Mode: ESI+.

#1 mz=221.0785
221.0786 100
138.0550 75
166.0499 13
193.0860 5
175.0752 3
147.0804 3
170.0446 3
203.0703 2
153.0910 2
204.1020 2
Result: Best ion formula, uncertain: C10H14NaO4+. This scan alone may not settle the call. Elutes at 2.9 min.

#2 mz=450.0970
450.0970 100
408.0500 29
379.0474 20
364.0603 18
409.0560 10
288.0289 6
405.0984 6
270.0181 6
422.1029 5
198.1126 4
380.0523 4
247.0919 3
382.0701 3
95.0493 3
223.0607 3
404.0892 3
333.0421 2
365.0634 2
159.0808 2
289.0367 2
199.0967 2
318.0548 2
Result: Mass differences fit CO to 422.1029, C3H6 to 408.0500. Small ions: 95.0493 C6H7O+. Formula candidates: C27H16NO6+ (score 0.58, explains 78%); C19H20N3O8S+ (score 0.42, explains 85%). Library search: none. Elutes at 2.9 min.

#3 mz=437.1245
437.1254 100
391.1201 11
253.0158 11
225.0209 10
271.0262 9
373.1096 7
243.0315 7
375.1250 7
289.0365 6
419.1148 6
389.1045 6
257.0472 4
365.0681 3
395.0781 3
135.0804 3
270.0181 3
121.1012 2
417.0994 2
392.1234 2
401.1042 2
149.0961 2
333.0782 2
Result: Mass differences fit H2O to 419.1148, C3H6 to 395.0781, CH2O2 to 391.1201, CH2O2 + H2O to 373.1096. Small ions: 149.0961 C10H13O+, 135.0804 C9H11O+. Formula candidates: C25H17N4O4+ (score 0.87, explains 97%). If right, neutral C25H16N4O4, [M+H]+. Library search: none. Elutes at 2.9 min.

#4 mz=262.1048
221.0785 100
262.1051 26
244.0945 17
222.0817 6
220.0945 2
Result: Mass differences fit H2O to 244.0945. Likely formula C12H17NO4 ([M+Na]+, ion C12H17NNaO4+). This ion alone may not settle the call. Elutes at 2.9 min.

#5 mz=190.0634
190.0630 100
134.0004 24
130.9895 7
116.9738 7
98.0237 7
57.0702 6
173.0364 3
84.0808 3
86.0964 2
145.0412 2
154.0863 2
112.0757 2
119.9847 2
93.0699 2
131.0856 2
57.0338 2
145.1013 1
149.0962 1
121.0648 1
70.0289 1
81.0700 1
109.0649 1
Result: Mass differences fit NH3 to 173.0364, C4H8 to 134.0004, C3H9N to 130.9895. Likely formula C8H12ClNO2 ([M+H]+, ion C8H13ClNO2+). Elutes at 2.9 min.

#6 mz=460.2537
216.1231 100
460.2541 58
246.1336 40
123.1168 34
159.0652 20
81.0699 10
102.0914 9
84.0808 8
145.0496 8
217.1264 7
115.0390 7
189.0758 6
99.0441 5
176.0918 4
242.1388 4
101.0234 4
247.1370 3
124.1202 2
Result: Best ion formula, uncertain: C22H38NO9+. Elutes at 3.0 min.

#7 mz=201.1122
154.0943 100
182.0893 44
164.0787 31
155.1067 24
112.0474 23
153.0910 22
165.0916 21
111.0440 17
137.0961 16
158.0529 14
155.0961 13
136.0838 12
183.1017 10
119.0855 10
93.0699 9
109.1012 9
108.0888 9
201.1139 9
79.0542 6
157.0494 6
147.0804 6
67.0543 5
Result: Mass differences fit H2O to 183.1017, 2 H2O to 165.0916, CH2O2 to 155.1067, CH2O2 + H2O to 137.0961. Likely formula C10H16O4 ([M+H]+, ion C10H17O4+). Much of the strong signal is not assigned to this ion. Elutes at 3.0 min.

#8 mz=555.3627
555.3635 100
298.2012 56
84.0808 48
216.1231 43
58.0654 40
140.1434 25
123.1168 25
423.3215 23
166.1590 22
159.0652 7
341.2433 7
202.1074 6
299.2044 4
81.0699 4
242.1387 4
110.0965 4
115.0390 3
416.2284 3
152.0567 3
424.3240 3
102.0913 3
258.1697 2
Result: Mass differences fit C5H8O4 to 423.3215. Likely formula C29H50N2O8 ([M+H]+, ion C29H51N2O8+). Elutes at 3.0 min.

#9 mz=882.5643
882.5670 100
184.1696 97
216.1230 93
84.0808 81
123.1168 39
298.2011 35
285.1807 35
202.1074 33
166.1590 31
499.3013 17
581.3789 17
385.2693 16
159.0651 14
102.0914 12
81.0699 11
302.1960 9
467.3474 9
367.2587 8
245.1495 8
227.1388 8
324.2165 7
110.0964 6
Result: Small ions: 166.1590 C11H20N+, 159.0651 C7H11O4+, 123.1168 C9H15+, 102.0914 C5H12NO+, 84.0808 C5H10N+. Often a marker: 84.0808 (lysine or pipecolate immonium); isomers are possible. No formula scored well. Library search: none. Elutes at 3.0 min.

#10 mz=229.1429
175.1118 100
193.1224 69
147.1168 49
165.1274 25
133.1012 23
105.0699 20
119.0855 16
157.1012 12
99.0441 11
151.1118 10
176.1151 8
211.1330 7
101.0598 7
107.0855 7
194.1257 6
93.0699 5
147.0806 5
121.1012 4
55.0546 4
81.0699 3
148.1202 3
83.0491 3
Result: Mass differences fit 2 H2O to 193.1224, 3 H2O to 175.1118, CH2O2 + H2O to 165.1274. Probably FA 12:2;O2, C12H20O4, as [M+H]+. Elutes at 3.0 min.

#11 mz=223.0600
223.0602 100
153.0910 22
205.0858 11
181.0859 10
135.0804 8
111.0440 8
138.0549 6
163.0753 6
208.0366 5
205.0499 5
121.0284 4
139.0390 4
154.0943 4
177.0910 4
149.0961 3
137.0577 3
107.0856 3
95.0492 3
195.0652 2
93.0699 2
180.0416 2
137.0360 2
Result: Mass differences fit H2O to 205.0499, CO to 195.0652. Best ion formula, uncertain: C11H11O5+. This scan alone may not settle the call. Elutes at 3.0 min.

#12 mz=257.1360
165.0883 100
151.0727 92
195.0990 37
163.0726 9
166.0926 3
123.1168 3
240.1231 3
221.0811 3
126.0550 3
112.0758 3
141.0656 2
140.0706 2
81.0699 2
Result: Best ion formula, uncertain: C9H17N6O3+. Elutes at 3.0 min.
Ranked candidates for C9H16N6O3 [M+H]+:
  COCNc1nc(NCC=O)nc(NCOC)n1, p=0.11
  N-[4,6-bis(methoxymethylamino)-1,3,5-triazin-2-yl]acetamide, COCNc1nc(NCOC)nc(NC(C)=O)n1, p=0.05
  none of these, p=0.84

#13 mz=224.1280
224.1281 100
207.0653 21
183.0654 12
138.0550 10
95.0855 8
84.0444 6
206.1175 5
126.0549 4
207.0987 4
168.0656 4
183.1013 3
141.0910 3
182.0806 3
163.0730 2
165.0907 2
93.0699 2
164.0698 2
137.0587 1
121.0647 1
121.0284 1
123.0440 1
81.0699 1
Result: Mass differences fit H2O to 206.1175, C3H6 to 182.0806, C4H8 to 168.0656, C5H7NO3 to 95.0855. Best ion formula, uncertain: C12H18NO3+. Elutes at 3.1 min.

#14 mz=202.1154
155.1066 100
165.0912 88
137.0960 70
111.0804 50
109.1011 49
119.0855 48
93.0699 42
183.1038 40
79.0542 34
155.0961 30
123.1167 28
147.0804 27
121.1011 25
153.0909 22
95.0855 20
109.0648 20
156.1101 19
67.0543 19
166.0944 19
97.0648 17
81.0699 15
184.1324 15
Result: Likely formula C10H16O4 ([M+H]+, ion C10H17O4+). What was isolated is the M+1 isotope of that ion. Elutes at 3.1 min.

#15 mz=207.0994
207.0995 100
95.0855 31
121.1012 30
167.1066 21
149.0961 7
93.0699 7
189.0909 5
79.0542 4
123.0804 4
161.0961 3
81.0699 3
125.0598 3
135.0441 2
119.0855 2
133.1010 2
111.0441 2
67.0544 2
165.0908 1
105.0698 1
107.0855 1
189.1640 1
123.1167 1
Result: Best ion formula, uncertain: C10H16NaO3+. Elutes at 3.1 min.

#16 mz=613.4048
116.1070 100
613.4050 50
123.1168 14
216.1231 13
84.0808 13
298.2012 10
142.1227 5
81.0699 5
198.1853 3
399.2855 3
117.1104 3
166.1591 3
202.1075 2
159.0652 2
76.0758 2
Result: Likely formula C32H56N2O9 ([M+H]+, ion C32H57N2O9+). Elutes at 3.1 min.

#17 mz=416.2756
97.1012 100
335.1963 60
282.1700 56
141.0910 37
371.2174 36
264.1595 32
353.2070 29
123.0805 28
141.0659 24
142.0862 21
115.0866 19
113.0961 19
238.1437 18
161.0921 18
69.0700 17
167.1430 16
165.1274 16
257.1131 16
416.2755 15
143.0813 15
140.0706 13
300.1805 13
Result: Mass differences fit C2H7N to 371.2174. Small ions: 142.0862 C7H12NO2+, 141.0910 C8H13O2+, 141.0659 C6H9N2O2+, 123.0805 C8H11O+, 97.1012 C7H13+. Formula candidates: C20H38N3O6+ (score 0.54, explains 95%). If right, neutral C20H37N3O6, [M+H]+. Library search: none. Elutes at 3.2 min.

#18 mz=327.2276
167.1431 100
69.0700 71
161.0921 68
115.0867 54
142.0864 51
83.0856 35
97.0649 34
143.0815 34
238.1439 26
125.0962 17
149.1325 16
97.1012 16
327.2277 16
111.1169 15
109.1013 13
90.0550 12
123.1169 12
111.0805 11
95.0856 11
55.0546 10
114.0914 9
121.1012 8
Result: Best ion formula, uncertain: C17H31N2O4+. Elutes at 3.2 min.

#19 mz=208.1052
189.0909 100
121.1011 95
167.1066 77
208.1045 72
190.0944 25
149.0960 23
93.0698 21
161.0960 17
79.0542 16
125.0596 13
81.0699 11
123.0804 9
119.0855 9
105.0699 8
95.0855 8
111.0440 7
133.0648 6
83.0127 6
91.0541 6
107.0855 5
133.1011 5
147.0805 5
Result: Small ions: 125.0596 C7H9O2+, 111.0440 C6H7O2+, 83.0127 C4H3O2+, 81.0699 C6H9+, 79.0542 C6H7+. No formula scored well. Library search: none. Elutes at 3.2 min.

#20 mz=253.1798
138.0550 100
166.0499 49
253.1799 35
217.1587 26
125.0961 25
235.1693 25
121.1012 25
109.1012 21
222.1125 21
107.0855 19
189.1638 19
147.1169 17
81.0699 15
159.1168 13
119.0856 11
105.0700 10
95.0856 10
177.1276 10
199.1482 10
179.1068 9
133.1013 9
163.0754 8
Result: Mass differences fit H2O to 235.1693, 2 H2O to 217.1587, CH2O2 + H2O to 189.1638. Likely formula C15H24O3 ([M+H]+, ion C15H25O3+). Elutes at 3.2 min.

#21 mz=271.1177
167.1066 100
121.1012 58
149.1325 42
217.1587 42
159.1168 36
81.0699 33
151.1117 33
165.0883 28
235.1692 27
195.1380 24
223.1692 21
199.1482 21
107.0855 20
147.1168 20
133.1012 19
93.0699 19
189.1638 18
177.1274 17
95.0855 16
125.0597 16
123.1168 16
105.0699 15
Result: Mass differences fit C6H10O4 to 125.0597, C6H8O6 to 95.0855. Best ion formula, uncertain: C13H19O6+. Elutes at 3.3 min.

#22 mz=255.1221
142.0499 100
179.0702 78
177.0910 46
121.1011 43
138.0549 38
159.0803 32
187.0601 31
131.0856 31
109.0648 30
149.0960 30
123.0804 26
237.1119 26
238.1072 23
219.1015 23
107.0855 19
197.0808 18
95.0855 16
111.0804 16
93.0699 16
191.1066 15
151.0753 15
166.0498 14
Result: Mass differences fit H2O to 237.1119, C5H8 to 187.0601, C5H8O4 to 123.0804, C6H10O4 to 109.0648. Likely formula C13H18O5 ([M+H]+, ion C13H19O5+). Elutes at 3.3 min.

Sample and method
Organism or sample type: Alternaria
Mass spectrometer: Q Exactive
Preparation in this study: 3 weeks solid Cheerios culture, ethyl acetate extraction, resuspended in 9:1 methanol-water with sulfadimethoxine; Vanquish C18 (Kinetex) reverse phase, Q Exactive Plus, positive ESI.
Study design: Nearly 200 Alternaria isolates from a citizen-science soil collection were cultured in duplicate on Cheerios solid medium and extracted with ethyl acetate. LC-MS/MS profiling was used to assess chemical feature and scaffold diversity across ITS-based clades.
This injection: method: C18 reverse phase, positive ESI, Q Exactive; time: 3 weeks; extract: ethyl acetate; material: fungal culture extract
Title: Chemical and Genetic Fungal Diversity
Repository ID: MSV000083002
